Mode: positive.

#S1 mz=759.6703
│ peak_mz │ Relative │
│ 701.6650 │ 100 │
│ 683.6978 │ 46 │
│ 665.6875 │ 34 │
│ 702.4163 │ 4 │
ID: Tentative formulas, best first: C44H92N2O5P+ (score 0.08, explains 83%). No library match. RT 30.8 min.

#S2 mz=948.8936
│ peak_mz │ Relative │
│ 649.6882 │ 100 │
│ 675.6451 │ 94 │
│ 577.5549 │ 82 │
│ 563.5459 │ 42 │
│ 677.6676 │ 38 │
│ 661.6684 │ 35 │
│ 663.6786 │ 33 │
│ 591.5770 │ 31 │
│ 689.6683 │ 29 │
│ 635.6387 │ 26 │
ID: Tentative composition C60H118NO6+. RT 30.8 min.

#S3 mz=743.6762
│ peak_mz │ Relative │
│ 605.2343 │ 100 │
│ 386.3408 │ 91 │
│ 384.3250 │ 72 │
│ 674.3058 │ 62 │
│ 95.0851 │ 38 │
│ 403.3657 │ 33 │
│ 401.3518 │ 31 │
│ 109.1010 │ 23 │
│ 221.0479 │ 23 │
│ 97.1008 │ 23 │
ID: By mass alone: 109.1010 C8H13+, 97.1008 C7H13+, 95.0851 C7H11+. Formula: undetermined. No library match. RT 30.9 min.

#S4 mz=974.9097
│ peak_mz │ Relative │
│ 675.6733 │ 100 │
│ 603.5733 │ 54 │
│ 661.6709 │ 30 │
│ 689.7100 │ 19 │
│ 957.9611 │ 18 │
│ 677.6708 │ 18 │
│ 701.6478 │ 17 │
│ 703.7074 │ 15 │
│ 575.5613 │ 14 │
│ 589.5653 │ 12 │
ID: Tentative composition C62H120NO6+. RT 30.9 min.

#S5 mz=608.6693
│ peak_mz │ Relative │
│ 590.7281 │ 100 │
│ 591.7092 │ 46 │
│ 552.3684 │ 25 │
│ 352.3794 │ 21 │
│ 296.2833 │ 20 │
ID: Reads as inorganic or metal-containing ion. RT 30.9 min.

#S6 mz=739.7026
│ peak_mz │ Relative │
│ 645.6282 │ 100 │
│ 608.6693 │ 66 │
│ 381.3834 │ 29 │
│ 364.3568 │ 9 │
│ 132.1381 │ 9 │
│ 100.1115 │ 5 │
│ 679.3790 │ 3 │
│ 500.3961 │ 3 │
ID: Tentative formulas, best first: C49H91N2O2+ (score 0.55, explains 83%). Under C49H91N2O2+: peaks explained: 608.6693 C41H86NO+, 381.3834 C24H49N2O+, 364.3568 C24H46NO+, 132.1381 C7H18NO+, 100.1115 C6H14N+. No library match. RT 31.0 min.

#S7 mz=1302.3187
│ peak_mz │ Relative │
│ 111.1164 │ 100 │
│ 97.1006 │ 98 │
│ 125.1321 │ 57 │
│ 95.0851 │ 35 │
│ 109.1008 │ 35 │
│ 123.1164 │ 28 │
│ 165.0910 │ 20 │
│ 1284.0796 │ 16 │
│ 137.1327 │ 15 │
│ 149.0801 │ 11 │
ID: By mass alone: 137.1327 C10H17+, 125.1321 C9H17+, 123.1164 C9H15+, 111.1164 C8H15+, 109.1008 C8H13+, 97.1006 C7H13+, 95.0851 C7H11+. Formula: undetermined. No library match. RT 31.0 min.

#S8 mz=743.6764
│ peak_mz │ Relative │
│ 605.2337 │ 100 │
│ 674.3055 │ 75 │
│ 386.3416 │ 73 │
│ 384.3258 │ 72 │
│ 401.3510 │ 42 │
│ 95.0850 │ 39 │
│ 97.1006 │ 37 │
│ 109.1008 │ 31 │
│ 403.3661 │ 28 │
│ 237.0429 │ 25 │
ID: The ion is C49H88N2NaO+. This scan alone may not settle the call. RT 31.1 min.
Peak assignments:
  95.0850 C7H11+
  97.1006 C7H13+
  109.1008 C8H13+
  384.3258 C26H42NO+
  386.3416 C26H44NO+

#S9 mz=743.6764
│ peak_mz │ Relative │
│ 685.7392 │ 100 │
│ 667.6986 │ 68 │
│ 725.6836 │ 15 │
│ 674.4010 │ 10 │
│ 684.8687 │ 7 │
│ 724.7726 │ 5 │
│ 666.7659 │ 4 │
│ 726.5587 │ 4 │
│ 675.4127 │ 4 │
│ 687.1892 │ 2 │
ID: The ion is C49H88N2NaO+. This scan alone may not settle the call. Much of the strong signal is not assigned to this ion. RT 31.1 min.

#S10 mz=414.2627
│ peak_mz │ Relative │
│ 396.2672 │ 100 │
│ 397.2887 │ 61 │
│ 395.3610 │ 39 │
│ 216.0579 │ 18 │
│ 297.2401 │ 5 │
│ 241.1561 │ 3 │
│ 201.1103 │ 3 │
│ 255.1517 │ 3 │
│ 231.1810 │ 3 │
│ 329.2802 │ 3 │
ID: Tentative composition C25H36NO4+. Much of the strong signal is not assigned to this ion. RT 31.1 min.

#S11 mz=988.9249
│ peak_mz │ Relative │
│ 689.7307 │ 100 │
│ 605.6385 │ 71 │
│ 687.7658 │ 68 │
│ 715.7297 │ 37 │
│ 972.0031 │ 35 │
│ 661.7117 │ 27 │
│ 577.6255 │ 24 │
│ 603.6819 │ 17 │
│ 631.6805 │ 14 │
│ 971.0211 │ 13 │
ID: Tentative composition C63H122NO6+. RT 31.1 min.

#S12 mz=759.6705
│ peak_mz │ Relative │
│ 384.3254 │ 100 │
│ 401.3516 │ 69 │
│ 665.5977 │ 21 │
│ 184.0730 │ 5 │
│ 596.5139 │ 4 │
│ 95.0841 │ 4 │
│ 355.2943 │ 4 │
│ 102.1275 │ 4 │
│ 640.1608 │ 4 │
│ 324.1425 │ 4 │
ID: Tentative formulas, best first: C44H92N2O5P+ (score 0.19, explains 62%). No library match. RT 31.1 min.

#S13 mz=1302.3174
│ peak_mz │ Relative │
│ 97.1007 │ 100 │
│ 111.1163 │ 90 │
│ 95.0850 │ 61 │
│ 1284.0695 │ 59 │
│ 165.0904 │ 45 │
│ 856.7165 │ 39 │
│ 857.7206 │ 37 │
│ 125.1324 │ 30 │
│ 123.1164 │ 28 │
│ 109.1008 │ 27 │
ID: By mass alone: 125.1324 C9H17+, 123.1164 C9H15+, 111.1163 C8H15+, 109.1008 C8H13+, 97.1007 C7H13+, 95.0850 C7H11+. Formula: undetermined. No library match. RT 31.2 min.

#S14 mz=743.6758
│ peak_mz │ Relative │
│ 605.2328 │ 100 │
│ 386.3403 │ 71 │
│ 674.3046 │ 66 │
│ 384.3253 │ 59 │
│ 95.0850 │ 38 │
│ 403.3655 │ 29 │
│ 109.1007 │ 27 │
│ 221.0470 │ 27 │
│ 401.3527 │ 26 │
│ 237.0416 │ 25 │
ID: Tentative composition C49H88N2NaO+. This scan alone may not settle the call. RT 31.2 min.
Peak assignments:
  95.0850 C7H11+
  109.1007 C8H13+
  384.3253 C26H42NO+
  401.3527 C26H45N2O+

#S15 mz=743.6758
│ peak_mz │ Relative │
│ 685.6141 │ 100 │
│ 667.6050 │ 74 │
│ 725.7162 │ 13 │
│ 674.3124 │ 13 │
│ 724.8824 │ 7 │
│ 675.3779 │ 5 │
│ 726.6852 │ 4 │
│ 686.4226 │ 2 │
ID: Tentative composition C49H88N2NaO+. This scan alone may not settle the call. RT 31.2 min.
Peak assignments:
  685.6141 C46H80NNaO+•

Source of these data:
Source given for the study: soil microbial community
Instrument: LTQ Orbitrap Velos Pro
Method: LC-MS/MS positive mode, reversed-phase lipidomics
Material: arid grassland soil
Treatment: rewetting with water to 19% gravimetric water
Time: 180 min after wet-up
Study: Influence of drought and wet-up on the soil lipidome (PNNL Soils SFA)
